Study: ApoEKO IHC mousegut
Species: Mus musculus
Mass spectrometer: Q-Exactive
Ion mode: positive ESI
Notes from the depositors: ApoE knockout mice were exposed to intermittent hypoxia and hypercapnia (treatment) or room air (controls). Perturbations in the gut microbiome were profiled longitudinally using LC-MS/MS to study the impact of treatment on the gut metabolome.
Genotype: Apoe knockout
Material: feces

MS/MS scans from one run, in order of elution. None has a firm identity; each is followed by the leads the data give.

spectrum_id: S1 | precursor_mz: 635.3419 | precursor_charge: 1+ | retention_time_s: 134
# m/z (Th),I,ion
70.0655,100,C4H8N+
86.0967,26,C5H12N+
126.0555,5,C6H8NO2+
183.1499,5,C10H19N2O+
199.1087,4,C9H15N2O3+
211.1449,4,C11H19N2O2+
217.1187,38,C9H17N2O4+
296.1610,7,C14H22N3O4+
314.1717,66,C14H24N3O5+
315.1751,11,
427.2559,4,C20H35N4O6+
Call: Ion C30H47N6O9+, likely [M+H]+ of C30H46N6O9; structure open.
Chance of each structure for C30H46N6O9 [M+H]+: CC(C)CC(NC(=O)C1CCCN1C(=O)C1CCC(=O)N1)C(=O)N1CCCC1C(=O)N1CCCC1C(=O)NC(C(=O)O)C(C)O (in silico), p=12%; none of these, p=88%

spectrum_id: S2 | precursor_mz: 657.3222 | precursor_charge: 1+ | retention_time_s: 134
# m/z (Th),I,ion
70.0656,89,C4H8N+
72.0811,33,C4H10N+
84.0446,13,C4H6NO+
84.0811,6,C5H10N+
86.0967,91,C5H12N+
102.0554,6,C4H8NO2+
110.0717,7,C5H8N3+
120.0811,13,C8H10N+
129.1028,14,C6H13N2O+
136.0764,14,C8H10NO+
171.1132,6,C8H15N2O2+
187.1086,15,C8H15N2O3+
215.1403,6,
244.1659,6,C11H22N3O3+
274.1528,16,
362.1695,18,
459.2219,20,
460.2267,6,
556.2753,36,C26H39N5NaO7+
557.2765,13,
595.3210,15,
657.3233,100,C30H46N6NaO9+ precursor
Call: Ion C30H46N6NaO9+, likely [M+Na]+ of C30H46N6O9; structure open. This ion alone may not settle the call.

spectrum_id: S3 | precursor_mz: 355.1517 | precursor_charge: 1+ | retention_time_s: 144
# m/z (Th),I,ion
70.0655,38,C4H8N+
72.0812,27,C4H10N+
86.0967,76,C5H12N+
110.0716,15,
116.0710,23,C5H10NO2+
120.0812,23,C8H10N+
124.0763,17,C7H10NO+
148.0763,14,C9H10NO+
176.0713,20,C10H10NO2+
180.0660,21,C9H10NO3+
190.0871,34,C11H12NO2+
193.0979,29,C10H13N2O2+
198.0771,15,C9H12NO4+
218.0816,42,C12H12NO3+
234.1492,35,C14H20NO2+
235.1082,31,C12H15N2O3+
236.0922,16,C12H14NO4+
259.1080,56,C14H15N2O3+ loss of C2H8O4
277.1187,62,C14H17N2O4+ loss of C2H6O3
301.1188,16,C16H17N2O4+ loss of 3 H2O
319.1295,100,C16H19N2O5+ loss of 2 H2O
320.1327,19,
Call: Ion C16H23N2O7+, likely [M+H]+ of C16H22N2O7; structure open.

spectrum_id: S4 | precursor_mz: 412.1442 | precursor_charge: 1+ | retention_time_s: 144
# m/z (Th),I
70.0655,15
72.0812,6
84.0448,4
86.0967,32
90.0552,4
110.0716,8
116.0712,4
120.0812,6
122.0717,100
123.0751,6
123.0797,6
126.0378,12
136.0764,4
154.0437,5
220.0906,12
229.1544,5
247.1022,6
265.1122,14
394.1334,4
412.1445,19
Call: Candidate ion formulas, none certain: C20H22N5O3S+ (score 0.68, explains 100%). The first would be C20H21N5O3S as [M+H]+. If C20H22N5O3S+: fragments: 394.1334 C20H20N5O2S+, 265.1122 C12H17N4OS+, 247.1022 C12H15N4S+, 220.0906 C11H14N3S+, 154.0437 C6H8N3S+, 136.0764 C8H10NO+, 126.0378 C6H8NS+, 122.0717 C6H8N3+, 120.0812 C8H10N+, 116.0712 C5H10NO2+, 110.0716 C5H8N3+, 90.0552 C3H8NO2+, 86.0967 C5H12N+, 84.0448 C4H6NO+, 72.0812 C4H10N+, 70.0655 C4H8N+.

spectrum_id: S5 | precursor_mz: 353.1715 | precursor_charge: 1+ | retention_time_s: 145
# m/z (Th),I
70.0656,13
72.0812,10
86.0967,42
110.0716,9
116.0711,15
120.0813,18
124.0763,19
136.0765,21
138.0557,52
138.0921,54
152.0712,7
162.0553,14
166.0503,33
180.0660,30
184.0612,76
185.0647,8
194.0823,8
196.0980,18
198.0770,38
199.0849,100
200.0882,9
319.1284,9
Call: Candidate ion formulas, none certain: C17H25N2O6+ (score 0.66, explains 91%). The first would be C17H24N2O6 as [M+H]+. If C17H25N2O6+: main product ions: 319.1284 C16H19N2O5+, 198.0770 C9H12NO4+, 196.0980 C10H14NO3+, 194.0823 C10H12NO3+, 184.0612 C8H10NO4+, 180.0660 C9H10NO3+, 166.0503 C8H8NO3+, 162.0553 C9H8NO2+, 152.0712 C8H10NO2+, 138.0921 C8H12NO+, 138.0557 C7H8NO2+, 136.0765 C8H10NO+, 124.0763 C7H10NO+, 120.0813 C8H10N+, 116.0711 C5H10NO2+, 86.0967 C5H12N+, 72.0812 C4H10N+, 70.0656 C4H8N+.

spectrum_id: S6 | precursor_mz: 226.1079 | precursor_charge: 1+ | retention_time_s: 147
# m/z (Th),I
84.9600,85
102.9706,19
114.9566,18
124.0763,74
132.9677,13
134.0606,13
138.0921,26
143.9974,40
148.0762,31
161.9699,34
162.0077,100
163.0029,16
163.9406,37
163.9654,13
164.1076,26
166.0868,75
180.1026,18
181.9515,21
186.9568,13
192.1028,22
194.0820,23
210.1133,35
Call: Ion C11H16NO4+, likely [M+H]+ of C11H15NO4; structure open. Much of the strong signal is not assigned to this ion.

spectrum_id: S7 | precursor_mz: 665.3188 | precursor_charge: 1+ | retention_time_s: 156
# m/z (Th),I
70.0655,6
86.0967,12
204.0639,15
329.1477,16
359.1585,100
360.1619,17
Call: Low-mass fragments fit 86.0967 C5H12N+, 70.0655 C4H8N+.

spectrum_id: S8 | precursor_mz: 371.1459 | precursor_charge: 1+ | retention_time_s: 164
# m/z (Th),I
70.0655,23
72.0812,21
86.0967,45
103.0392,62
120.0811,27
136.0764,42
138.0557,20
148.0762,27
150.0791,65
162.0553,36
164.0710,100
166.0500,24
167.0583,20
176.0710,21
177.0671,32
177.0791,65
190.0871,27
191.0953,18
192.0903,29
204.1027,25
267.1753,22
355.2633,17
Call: Low-mass fragments fit 138.0557 C7H8NO2+, 136.0764 C8H10NO+, 120.0811 C8H10N+, 103.0392 C4H7O3+, 86.0967 C5H12N+, 72.0812 C4H10N+, 70.0655 C4H8N+. Possible markers: 136.0764 (tyrosine immonium), 120.0811 (phenylalanine immonium), 86.0967 (leucine or isoleucine immonium). Candidate ion formulas, none certain: C16H23N2O8+ (score 0.47, explains 96%).

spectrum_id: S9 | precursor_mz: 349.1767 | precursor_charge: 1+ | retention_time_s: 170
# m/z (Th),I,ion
81.0702,16,C6H9+
95.0857,17,C7H11+
107.0858,12,C8H11+
148.0762,15,C9H10NO+
166.0867,60,C9H12NO2+
204.1030,12,C12H14NO2+
223.1084,17,C11H15N2O3+
229.1339,28,C14H17N2O+
243.1747,11,C17H23O+
257.1290,97,C15H17N2O2+ loss of C3H8O3
258.1327,17,
267.1746,11,
285.1855,21,
287.1394,21,C16H19N2O3+ loss of C2H6O2
289.1806,25,
299.1397,100,C17H19N2O3+ loss of CH6O2
300.1425,17,
303.1959,11,
305.1498,15,C16H21N2O4+ loss of C2H4O
317.1502,91,C17H21N2O4+ loss of CH4O
318.1532,18,
331.1909,20,
Call: Ion formula probably C18H25N2O5+.

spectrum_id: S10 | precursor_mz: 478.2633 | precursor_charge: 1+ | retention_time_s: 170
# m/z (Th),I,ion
70.0655,10,C4H8N+
72.0811,19,C4H10N+
86.0967,33,C5H12N+
107.0859,9,C8H11+
110.0717,8,
119.0860,11,C9H11+
120.0813,20,C8H10N+
123.0809,11,C8H11O+
126.0225,100,C2H8NO3S+
133.1018,15,C10H13+
149.0966,7,C10H13O+
159.1173,9,C12H15+
208.0646,20,C7H14NO4S+
211.1489,14,C16H19+
225.1642,15,C17H21+
229.1592,21,C16H21O+
243.1748,23,C17H23O+
335.2376,31,C24H31O+
336.2411,9,
353.2481,47,C24H33O2+
354.2511,13,
478.2628,27,C26H40NO5S+ precursor
Call: Ion C26H40NO5S+, likely [M+H-2H2O]+ of C26H43NO7S; structure open.
Chance of each structure: CC(CCC(=O)NCCS(=O)(=O)O)C1CCC2C3C=CC4CC(=O)CCC4(C)C3CC(O)C12C as [M+H-H2O]+ (in silico), p=7%; CC(CCC(=O)NCCS(=O)(=O)O)C1CCC2=C3CCC4CC(=O)CCC4(C)C3C=CC21C as [M+H]+ (in silico), p=4%; none of these, p=89%

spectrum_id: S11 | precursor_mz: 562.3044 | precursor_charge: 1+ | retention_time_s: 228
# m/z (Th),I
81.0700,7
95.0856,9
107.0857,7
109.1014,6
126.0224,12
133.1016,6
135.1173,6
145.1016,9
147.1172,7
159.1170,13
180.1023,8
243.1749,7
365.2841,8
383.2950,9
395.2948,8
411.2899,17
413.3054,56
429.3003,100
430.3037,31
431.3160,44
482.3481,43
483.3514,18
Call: Ion formula probably C27H48NO9S+. This scan alone may not settle the call.

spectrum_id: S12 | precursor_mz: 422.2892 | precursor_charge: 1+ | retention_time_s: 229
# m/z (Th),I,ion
81.0701,16,C6H9+
95.0857,20,C7H11+
107.0858,14,C8H11+
121.1016,12,C9H13+
145.1017,24,C11H13+
157.1013,13,C12H13+
159.1170,16,C12H15+
163.1118,18,C11H15O+
191.1071,13,C12H15O2+
209.1331,15,C16H17+
227.1433,12,C16H19O+
243.1382,13,
333.2219,28,C24H29O+ loss of H11NO4
351.2323,85,C24H31O2+ loss of H9NO3
352.2355,21,
353.2480,30,
369.2427,100,C24H33O3+ loss of 2 H2O + NH3
370.2465,29,
371.2591,26,
387.2534,87,C24H35O4+ loss of H2O + NH3
388.2567,18,
405.2638,20,C24H37O5+ loss of NH3
Call: [M+NH4]+ of C24H36O5; a weak lead is 3a-7,12-diketo-cholanic-acid, CC(CCC(=O)O)C1CCC2C3C(=O)CC4CC(O)CCC4(C)C3CC(=O)C12C or something close to it. Likely class: Steroids and steroid derivatives.
Chance of each structure for C24H36O5 [M+NH4]+: 3a-7,12-diketo-cholanic-acid, CC(CCC(=O)O)C1CCC2C3C(=O)CC4CC(O)CCC4(C)C3CC(=O)C12C, p=26%; 3alpha,12alpha-Dihydroxy-6-oxo-5beta-chol-7-en-24-oic Acid, CC(CCC(=O)O)C1CCC2C3=CC(=O)C4CC(O)CCC4(C)C3CC(O)C21C, p=9%; none of these, p=65%

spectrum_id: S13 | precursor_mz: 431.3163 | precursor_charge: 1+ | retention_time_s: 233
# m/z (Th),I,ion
81.0701,10,C6H9+
95.0857,11,C7H11+
105.0701,8,C8H9+
107.0857,10,C8H11+
109.1015,15,C8H13+
121.1016,11,C9H13+
131.0860,8,C10H11+
133.1017,10,C10H13+
135.1173,13,C10H15+
145.1016,13,C11H13+
147.1173,19,C11H15+
149.1328,9,C11H17+
159.1170,32,C12H15+
161.1326,19,C12H17+
173.1329,14,C13H17+
199.1489,8,C15H19+
213.1643,8,C16H21+
255.2110,9,C19H27+
337.2529,25,C24H33O+ loss of C3H10O3
355.2635,100,C24H35O2+ loss of C3H8O2
356.2668,15,
373.2740,38,C24H37O3+ loss of C3H6O
Call: [M+H-2H2O]+ of C27H46O6; a weak lead is CC(CCC(=O)OCCCO)C1CCC2C3C(O)C(O)C4CC(O)CCC4(C)C3CCC12C or something close to it.
Chance of each structure for C27H46O6 [M+H-2H2O]+: CC(CCC(=O)OCCCO)C1CCC2C3C(O)C(O)C4CC(O)CCC4(C)C3CCC12C, p=13%; none of these, p=87%

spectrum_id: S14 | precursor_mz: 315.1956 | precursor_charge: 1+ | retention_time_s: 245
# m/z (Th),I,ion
81.0701,14,C6H9+
95.0857,14,C7H11+
109.1015,11,C8H13+
145.1016,11,C11H13+
147.1174,17,C11H15+
149.0601,12,C9H9O2+
149.0965,30,C10H13O+
171.0808,16,C12H11O+
175.1124,13,C12H15O+
187.1125,10,C13H15O+
189.1281,15,C13H17O+
193.1231,22,C12H17O2+
195.1178,12,C15H15+
213.1282,13,C15H17O+
227.1434,32,C16H19O+ loss of C4H8O2
251.1797,25,C19H23+ loss of CH2O2 + H2O
253.1953,24,C19H25+ loss of CH2O3
269.1903,100,C19H25O+ loss of CH2O2
270.1937,20,
271.2060,18,C19H27O+ loss of CO2
297.1850,12,C20H25O2+ loss of H2O
315.1960,45,C20H27O3+ precursor
Call: [M+H]+ of C20H26O3; a weak lead is CC(C)c1ccc2c(c1)C(=O)CC1C(C)(C(=O)O)CCCC21C or something close to it.
Chance of each structure for C20H26O3 [M+H]+: CC(C)c1ccc2c(c1)C(=O)CC1C(C)(C(=O)O)CCCC21C, p=24%; CC(C)c1cc2c(cc1O)C1(C)CCCC3(C)C(=O)OC(C2)C31, p=6%; CC(C)c1cc2c(cc1O)C13CCCC(C)(COC1=O)C3CC2, p=4%; none of these, p=66%

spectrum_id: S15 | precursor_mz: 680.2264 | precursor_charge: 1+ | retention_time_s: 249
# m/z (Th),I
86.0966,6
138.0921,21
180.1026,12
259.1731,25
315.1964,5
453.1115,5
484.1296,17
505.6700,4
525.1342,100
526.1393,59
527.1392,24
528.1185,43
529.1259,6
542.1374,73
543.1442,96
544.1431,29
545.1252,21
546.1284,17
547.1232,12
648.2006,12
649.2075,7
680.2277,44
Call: Precursor loses CH4O to 648.2006. Low-mass fragments fit 138.0921 C8H12NO+, 86.0966 C5H12N+.

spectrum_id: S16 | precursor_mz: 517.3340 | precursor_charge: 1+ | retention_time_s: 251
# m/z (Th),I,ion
81.0701,23,C6H9+
95.0857,26,C7H11+
107.0858,22,C8H11+
109.1015,22,C8H13+
113.0965,27,C7H13O+
126.0224,49,C2H8NO3S+
135.1173,28,C10H15+
145.1017,22,C11H13+
147.1174,24,C11H15+
161.1328,21,C12H17+
175.1489,22,C13H19+
183.0634,27,
201.1646,24,C15H21+
215.1798,27,C16H23+
253.1952,21,C19H25+
339.2686,23,C24H35O+
349.2892,39,C18H41N2O2S+
367.2999,76,
385.3108,74,
447.2932,57,
464.2835,100,C26H42NO4S+ loss of 2 H2O + NH3
465.2820,30,
Call: [M+NH4]+ of C26H45NO6S; a weak lead is Taurodeoxycholic acid, CC(CCC(=O)NCCS(=O)(=O)O)C1CCC2C3CCC4CC(O)CCC4(C)C3CC(O)C12C or something close to it.
Chance of each structure for C26H45NO6S [M+NH4]+: Taurochenodeoxycholic acid, CC(CCC(=O)NCCS(=O)(=O)O)C1CCC2C3C(O)CC4CC(O)CCC4(C)C3CCC12C, p=11%; Taurodeoxycholic acid, CC(CCC(=O)NCCS(=O)(=O)O)C1CCC2C3CCC4CC(O)CCC4(C)C3CC(O)C12C, p=6%; none of these, p=83%

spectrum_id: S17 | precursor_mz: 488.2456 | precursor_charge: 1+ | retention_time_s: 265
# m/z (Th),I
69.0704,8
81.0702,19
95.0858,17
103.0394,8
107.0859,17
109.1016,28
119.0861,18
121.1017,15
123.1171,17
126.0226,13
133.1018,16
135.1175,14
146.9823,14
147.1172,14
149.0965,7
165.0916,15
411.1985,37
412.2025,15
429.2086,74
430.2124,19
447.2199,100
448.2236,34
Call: Low-mass fragments fit 149.0965 C10H13O+, 147.1172 C11H15+, 135.1175 C10H15+, 133.1018 C10H13+, 123.1171 C9H15+, 121.1017 C9H13+, 119.0861 C9H11+, 109.1016 C8H13+, 107.0859 C8H11+, 103.0394 C4H7O3+, 95.0858 C7H11+, 81.0702 C6H9+, 69.0704 C5H9+.

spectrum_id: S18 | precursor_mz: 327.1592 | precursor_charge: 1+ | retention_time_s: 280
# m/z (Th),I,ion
81.0701,27,C6H9+
95.0857,24,C7H11+
107.0858,27,C8H11+
119.0860,20,C9H11+
147.1171,22,C11H15+
149.1331,21,C11H17+
159.1172,17,C12H15+
161.1326,39,C12H17+
201.1645,50,
215.1799,52,
239.1068,21,C16H15O2+ loss of C4H8O2
264.8728,16,
268.1209,17,
281.1539,50,C19H21O2+ loss of CH2O2
283.1693,19,C19H23O2+ loss of CO2
293.2115,19,
298.1316,31,
299.1645,100,C19H23O3+ loss of CO
300.1680,21,
309.2581,87,
310.2611,21,
327.1598,35,C20H23O4+ precursor
Call: Ion formula C20H23O4+; adduct and structure open. This scan alone may not settle the call.
Chance of each structure for C20H22O4 [M+H]+: triptonolide, CC(C)c1ccc2c(c1O)C(=O)CC1C3=C(CCC21C)C(=O)OC3, p=25%; CC(C)c1cc2c(cc1O)C1(C)CCCC3(C)C(=O)OC(=C31)C2=O, p=10%; CC(C)c1ccc2c(c1O)C(=O)CC1C3=C(CCC21C)COC3=O, p=6%; Triptoquinonide, CC(C)C1=CC(=O)C2=C(CCC3C4=C(CCC23C)C(=O)OC4)C1=O, p=3%; none of these, p=56%

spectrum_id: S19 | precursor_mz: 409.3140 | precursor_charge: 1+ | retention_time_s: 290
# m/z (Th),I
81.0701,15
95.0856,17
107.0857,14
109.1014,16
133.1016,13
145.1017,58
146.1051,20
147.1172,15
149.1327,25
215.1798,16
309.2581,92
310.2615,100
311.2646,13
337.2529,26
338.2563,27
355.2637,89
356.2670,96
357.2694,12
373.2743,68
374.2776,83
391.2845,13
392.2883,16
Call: Ion formula C24H42NO4+; adduct and structure open. Likely class: Steroids and steroid derivatives. What was isolated is the M+1 isotope of that ion.

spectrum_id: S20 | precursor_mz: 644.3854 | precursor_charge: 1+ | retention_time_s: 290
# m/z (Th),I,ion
57.0704,17,C4H9+
69.0703,5,C5H9+
71.0859,17,C5H11+
81.0701,9,C6H9+
83.0858,4,C6H11+
85.0286,24,C4H5O2+
85.1013,10,C6H13+
95.0856,19,C7H11+
97.0286,6,C5H5O2+
97.1014,8,C7H13+
109.1015,11,C8H13+
111.1171,5,C8H15+
123.1173,6,C9H15+
127.0394,10,C6H7O3+
137.1330,4,C10H17+
145.0500,11,C6H9O4+
211.2062,30,C14H27O+
229.2166,5,C14H29O2+
285.2427,100,C17H33O3+
286.2460,18,
303.2533,18,C17H35O4+
304.2565,5,
Call: Ion formula probably C29H58NO14+.

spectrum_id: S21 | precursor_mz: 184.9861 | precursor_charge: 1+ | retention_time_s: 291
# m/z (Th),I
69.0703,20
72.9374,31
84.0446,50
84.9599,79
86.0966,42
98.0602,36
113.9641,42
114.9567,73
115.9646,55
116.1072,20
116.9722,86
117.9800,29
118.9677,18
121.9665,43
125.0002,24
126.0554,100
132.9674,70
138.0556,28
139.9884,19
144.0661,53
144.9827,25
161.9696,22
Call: No confident match or formula.

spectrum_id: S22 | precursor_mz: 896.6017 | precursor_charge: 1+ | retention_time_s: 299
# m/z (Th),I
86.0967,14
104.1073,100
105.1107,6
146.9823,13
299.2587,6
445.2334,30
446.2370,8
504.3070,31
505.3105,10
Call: Low-mass fragments fit 104.1073 C5H14NO+, 86.0967 C5H12N+. Possible markers: 104.1073 (choline).
